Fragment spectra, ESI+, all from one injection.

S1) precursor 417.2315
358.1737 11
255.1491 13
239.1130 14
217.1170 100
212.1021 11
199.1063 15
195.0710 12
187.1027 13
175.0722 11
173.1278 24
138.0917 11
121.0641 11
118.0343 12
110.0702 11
Fragments with one fitting formula: 138.0917 C8H12NO+. Eluted at 2.8 min.

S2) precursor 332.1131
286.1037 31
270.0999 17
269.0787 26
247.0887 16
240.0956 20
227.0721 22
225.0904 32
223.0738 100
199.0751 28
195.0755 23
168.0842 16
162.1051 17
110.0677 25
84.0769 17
Ion C17H18NO6+, likely [M+H]+ of C17H17NO6; structure open. Some main peaks are unassigned, so the spectrum may be mixed. Eluted at 2.9 min.

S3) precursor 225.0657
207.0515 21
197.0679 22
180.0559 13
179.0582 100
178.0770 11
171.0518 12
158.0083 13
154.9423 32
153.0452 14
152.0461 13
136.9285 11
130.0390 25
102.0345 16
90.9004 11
[M+H]+ of C13H8N2O2; best candidate, uncertain: phenazine-1-carboxylic acid, O=C(O)c1cccc2nc3ccccc3nc12. Eluted at 4.7 min.

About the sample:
Organism listed for the study: Pseudomonas aeruginosa group
Instrument: maXis
Study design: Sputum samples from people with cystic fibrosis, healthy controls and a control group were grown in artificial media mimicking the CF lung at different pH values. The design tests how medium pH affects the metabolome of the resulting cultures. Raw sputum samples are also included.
Sample metadata: setting: pH 8.5; health: cystic fibrosis; material: sputum culture in artificial CF medium
Title: WinCF pH Experiments
